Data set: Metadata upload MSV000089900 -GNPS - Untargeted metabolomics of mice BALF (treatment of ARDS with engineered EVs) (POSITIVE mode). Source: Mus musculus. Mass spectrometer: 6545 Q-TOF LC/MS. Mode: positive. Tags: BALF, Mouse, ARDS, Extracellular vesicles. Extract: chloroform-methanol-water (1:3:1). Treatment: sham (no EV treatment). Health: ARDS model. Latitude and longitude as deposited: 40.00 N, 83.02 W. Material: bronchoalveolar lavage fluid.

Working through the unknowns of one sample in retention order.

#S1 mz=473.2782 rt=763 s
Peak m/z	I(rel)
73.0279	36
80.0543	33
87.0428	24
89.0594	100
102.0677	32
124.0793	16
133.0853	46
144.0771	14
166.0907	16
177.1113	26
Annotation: No confident formula. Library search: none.

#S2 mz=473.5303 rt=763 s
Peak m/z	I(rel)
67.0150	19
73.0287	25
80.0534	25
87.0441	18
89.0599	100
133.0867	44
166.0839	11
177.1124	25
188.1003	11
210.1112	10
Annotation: No confident formula. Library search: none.

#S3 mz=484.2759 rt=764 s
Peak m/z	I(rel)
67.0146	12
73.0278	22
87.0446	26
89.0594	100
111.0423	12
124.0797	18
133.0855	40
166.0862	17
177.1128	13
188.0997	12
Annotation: No confident formula. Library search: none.

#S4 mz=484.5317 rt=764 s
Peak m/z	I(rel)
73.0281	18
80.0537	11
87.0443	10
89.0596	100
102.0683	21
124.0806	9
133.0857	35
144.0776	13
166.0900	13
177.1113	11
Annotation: No confident formula. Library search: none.

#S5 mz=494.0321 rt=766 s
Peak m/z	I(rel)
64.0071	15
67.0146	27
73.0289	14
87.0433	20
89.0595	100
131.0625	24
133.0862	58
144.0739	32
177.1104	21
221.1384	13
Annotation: No confident formula. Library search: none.

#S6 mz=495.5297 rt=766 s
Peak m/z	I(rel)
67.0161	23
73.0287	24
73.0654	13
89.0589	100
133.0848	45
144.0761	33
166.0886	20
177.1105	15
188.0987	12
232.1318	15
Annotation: No confident formula. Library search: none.

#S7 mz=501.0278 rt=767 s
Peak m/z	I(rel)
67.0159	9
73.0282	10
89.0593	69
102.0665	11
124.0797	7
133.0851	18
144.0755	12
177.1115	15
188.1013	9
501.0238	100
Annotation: No confident formula. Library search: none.

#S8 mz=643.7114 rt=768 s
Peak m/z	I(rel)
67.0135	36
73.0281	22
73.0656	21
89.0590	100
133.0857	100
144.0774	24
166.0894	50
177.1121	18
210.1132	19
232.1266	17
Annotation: No confident formula. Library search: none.

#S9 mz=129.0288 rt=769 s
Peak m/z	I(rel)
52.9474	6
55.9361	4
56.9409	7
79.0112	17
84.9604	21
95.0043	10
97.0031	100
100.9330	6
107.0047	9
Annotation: Precursor loses CH4O to 97.0031. Ranked ion formulas (unconfirmed): C4H5N2O3+, score 0.20. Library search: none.

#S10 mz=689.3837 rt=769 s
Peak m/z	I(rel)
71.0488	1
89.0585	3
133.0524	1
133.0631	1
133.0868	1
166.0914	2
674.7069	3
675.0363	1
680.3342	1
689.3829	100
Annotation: Best ion formula, uncertain: C36H58NaO11+.

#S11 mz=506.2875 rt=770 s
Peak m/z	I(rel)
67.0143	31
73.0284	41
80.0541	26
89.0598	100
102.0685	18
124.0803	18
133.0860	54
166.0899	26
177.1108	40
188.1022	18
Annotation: No confident formula. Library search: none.

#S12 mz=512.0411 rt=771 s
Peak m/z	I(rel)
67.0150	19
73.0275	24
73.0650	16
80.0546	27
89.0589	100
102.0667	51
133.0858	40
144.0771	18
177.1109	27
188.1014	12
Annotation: No confident formula. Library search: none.

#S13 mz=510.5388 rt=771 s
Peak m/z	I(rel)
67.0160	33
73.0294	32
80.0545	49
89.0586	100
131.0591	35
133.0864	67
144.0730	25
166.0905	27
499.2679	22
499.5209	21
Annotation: No confident formula. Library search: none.

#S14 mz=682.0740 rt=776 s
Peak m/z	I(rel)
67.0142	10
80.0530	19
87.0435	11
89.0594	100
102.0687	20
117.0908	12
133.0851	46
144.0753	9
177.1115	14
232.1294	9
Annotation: No confident formula. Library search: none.

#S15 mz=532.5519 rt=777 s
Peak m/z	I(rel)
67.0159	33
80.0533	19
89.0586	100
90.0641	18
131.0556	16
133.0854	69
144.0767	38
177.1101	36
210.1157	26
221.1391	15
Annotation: No confident formula. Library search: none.

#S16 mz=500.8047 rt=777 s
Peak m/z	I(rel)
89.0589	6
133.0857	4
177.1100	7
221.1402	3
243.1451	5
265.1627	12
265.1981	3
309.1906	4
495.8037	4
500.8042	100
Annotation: No confident formula. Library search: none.

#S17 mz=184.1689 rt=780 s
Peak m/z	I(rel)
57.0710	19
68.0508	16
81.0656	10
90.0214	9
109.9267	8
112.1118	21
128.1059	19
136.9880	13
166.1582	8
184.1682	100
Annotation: Likely formula C11H21NO ([M+H]+, ion C11H22NO+).

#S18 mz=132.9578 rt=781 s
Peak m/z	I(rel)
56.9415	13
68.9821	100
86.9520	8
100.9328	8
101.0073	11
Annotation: Likely inorganic or metal-containing ion. Confidence 0.80.

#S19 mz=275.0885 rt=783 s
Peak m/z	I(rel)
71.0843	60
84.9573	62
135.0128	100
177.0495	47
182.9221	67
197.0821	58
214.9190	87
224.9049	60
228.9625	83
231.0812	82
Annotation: Best ion formula, uncertain: C13H16NaO5+. This ion alone may not settle the call.

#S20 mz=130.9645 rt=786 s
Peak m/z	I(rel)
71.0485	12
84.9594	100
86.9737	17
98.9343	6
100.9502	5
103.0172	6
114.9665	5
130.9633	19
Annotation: Likely inorganic or metal-containing ion. A better scan would help confirm this. Confidence 0.75.

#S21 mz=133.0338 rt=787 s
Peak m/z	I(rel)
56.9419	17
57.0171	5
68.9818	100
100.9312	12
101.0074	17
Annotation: Reads as magnesium adduct ion (MgC3H9O4+). Confidence 0.74.

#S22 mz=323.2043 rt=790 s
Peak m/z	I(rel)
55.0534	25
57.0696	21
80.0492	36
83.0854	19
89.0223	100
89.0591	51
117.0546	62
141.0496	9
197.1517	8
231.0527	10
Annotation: Best ion formula, uncertain: C15H31O7+. Confidence 0.58.
Peak formulas, by exact mass: m/z 197.1517 C12H21O2+ (loss of C3H10O5); m/z 117.0546 C5H9O3+; m/z 89.0591 C4H9O2+; m/z 89.0223 C3H5O3+; m/z 83.0854 C6H11+; m/z 57.0696 C4H9+; m/z 55.0534 C4H7+
Candidates for C15H30O7 [M+H]+, with the chance of each: 21% 2-[2-[2-(2-butoxyethoxy)ethoxy]ethoxy]ethyl ethyl carbonate, CCCCOCCOCCOCCOCCOC(=O)OCC; 12% CC(C)(C)OC(=O)CCOCCOCCOCCOCCO; 5% CCCCOCCOCCOCCOCCOCC(=O)OC; 4% 2-butoxyethyl 2-[2-(2-ethoxyethoxy)ethoxy]ethyl carbonate, CCCCOCCOC(=O)OCCOCCOCCOCC; 3% butyl 2-[2-[2-(2-ethoxyethoxy)ethoxy]ethoxy]ethyl carbonate, CCCCOC(=O)OCCOCCOCCOCCOCC; 55% none of these

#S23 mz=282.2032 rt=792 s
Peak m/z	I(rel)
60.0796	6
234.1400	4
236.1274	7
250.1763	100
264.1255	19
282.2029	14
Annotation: Precursor loses CH4O to 250.1763. No confident formula. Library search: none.

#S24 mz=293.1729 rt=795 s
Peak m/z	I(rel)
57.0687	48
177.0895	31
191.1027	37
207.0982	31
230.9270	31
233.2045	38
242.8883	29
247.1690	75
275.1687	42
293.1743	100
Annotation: Best ion formula, uncertain: C17H25O4+. Some main peaks are unassigned, so the spectrum may be mixed.

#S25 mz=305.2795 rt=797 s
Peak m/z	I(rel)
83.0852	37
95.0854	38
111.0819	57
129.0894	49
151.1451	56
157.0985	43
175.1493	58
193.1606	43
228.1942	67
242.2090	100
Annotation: No confident formula. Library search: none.

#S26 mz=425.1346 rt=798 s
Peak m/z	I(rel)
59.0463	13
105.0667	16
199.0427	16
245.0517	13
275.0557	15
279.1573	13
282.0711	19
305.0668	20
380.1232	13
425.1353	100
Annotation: The ion is C22H26KO6+. This ion alone may not settle the call.

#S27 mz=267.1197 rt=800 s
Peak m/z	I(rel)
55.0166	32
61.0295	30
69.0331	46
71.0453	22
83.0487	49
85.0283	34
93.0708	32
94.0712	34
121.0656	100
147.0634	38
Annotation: Best ion formula, uncertain: C14H19O5+. A better scan would help confirm this.

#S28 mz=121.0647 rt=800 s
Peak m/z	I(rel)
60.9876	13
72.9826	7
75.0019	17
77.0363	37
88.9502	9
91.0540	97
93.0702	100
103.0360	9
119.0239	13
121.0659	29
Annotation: Best ion formula, uncertain: C8H9O+. A better scan would help confirm this. Confidence 0.59.
Peak formulas, by exact mass: m/z 93.0702 C7H9+ (loss of CO); m/z 91.0540 C7H7+ (loss of CH2O)

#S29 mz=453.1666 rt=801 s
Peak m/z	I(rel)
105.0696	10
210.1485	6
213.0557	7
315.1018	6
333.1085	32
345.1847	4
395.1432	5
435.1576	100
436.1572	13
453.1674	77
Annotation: Precursor loses H2O to 435.1576. Ranked ion formulas (unconfirmed): C21H29N2O7S+, score 0.44. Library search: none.

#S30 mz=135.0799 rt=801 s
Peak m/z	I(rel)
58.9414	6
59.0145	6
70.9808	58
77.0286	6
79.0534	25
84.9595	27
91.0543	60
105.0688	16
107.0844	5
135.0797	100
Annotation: Likely formula C9H10O ([M+H]+, ion C9H11O+). Confidence 0.79.
Peak formulas, by exact mass: m/z 135.0797 C9H11O+ precursor; m/z 107.0844 C8H11+ (loss of CO); m/z 105.0688 C8H9+ (loss of CH2O); m/z 91.0543 C7H7+ (loss of C2H4O); m/z 79.0534 C6H7+ (loss of C3H4O)

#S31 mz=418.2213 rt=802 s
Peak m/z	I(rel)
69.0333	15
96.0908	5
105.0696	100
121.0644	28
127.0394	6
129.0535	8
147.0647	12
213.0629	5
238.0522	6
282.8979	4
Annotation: Best ion formula, uncertain: C23H32NO6+. A better scan would help confirm this. Confidence 0.79.
Peak formulas, by exact mass: m/z 147.0647 C6H11O4+; m/z 129.0535 C6H9O3+; m/z 121.0644 C8H9O+; m/z 105.0696 C8H9+; m/z 69.0333 C4H5O+

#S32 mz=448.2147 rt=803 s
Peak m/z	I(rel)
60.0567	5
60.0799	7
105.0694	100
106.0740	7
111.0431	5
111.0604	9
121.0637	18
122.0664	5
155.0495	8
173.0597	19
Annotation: No confident formula. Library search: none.

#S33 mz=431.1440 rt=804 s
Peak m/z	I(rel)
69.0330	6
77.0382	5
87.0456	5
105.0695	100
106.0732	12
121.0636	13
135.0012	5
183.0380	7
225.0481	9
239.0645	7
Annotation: Ranked ion formulas (unconfirmed): C21H23N2O8+, score 0.42. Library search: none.

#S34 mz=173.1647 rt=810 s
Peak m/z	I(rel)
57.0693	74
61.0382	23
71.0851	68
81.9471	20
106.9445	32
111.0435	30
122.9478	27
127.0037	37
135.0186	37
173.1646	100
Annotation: Best ion formula, uncertain: C9H21N2O+. Some main peaks are unassigned, so the spectrum may be mixed.
